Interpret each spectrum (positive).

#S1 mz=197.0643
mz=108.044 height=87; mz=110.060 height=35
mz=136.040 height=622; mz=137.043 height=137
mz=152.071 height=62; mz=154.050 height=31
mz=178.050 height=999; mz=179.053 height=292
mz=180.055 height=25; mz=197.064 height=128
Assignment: [M+H]+ of C9H9NO4, probably N-Acetyl Mesalazine, CC(=O)Nc1ccc(O)c(C(=O)O)c1. The selected precursor is its M+1 isotope peak. tR 1.9 min.

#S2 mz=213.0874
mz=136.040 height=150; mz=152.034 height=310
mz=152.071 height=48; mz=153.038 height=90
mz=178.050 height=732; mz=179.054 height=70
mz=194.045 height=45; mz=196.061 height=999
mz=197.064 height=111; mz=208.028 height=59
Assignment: [M+NH4]+ of C9H9NO4, probably N-Acetyl Mesalazine, CC(=O)Nc1ccc(O)c(C(=O)O)c1. Likely class: Benzene and substituted derivatives. tR 1.9 min.
Candidates for C9H9NO4 [M+NH4]+, with the chance of each: N-Acetyl Mesalazine, CC(=O)Nc1ccc(O)c(C(=O)O)c1, p=84% | 5-acetyl-2-amino-4-hydroxybenzoic acid, CC(=O)c1cc(C(=O)O)c(N)cc1O, p=3% | not listed, p=13%

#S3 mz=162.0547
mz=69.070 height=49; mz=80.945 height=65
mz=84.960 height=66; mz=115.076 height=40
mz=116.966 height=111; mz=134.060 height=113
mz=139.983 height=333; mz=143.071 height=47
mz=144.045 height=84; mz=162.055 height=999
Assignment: Ion formula C9H8NO2+; adduct and structure open. This scan alone may not settle the call. tR 1.9 min.

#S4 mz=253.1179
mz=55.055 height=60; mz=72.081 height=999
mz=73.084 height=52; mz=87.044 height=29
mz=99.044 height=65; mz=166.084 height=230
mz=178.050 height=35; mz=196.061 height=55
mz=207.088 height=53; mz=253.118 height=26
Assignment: Tentative composition C12H17N2O4+. This scan alone may not settle the call. tR 2.0 min.

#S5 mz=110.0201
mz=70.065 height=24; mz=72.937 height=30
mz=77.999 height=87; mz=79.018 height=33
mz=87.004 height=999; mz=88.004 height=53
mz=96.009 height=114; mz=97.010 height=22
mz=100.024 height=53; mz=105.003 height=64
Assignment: Likely magnesium adduct ion: MgC2H4N3O+. This scan alone may not settle the call. tR 2.0 min.

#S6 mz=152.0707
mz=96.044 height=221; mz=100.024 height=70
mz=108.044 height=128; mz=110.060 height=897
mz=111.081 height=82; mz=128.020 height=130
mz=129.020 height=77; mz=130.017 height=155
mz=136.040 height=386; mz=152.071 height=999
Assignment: Likely formula C8H9NO2 ([M+H]+, ion C8H10NO2+). tR 2.0 min.
Candidates for C8H9NO2 [M+H]+, with the chance of each: Acetaminophen, CC(=O)Nc1ccc(O)cc1, p=23% | 1-(5-amino-2-hydroxyphenyl)ethanone, CC(=O)c1cc(N)ccc1O, p=4% | not listed, p=73%

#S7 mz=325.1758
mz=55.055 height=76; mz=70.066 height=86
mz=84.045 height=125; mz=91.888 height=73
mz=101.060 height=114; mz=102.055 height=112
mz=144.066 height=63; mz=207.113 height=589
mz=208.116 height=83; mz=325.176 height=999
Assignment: Tentative composition C16H25N2O5+. tR 2.0 min.

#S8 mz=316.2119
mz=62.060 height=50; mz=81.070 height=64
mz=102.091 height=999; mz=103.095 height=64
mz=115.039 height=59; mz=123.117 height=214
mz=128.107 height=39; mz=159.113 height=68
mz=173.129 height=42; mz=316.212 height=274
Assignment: Likely formula C16H29NO5 ([M+H]+, ion C16H30NO5+). tR 2.1 min.
Candidates for C16H29NO5 [M+H]+, with the chance of each: COC(=O)CCC(=O)OCCN1C(C)(C)CC(O)CC1(C)C, p=11% | CC1(C)CC(OC(=O)CCCC(=O)O)CC(C)(C)N1CCO (in silico), p=3% | COC(=O)CCC(=O)OC1CC(C)(C)N(CCO)C(C)(C)C1 (in silico), p=3% | not listed, p=83%
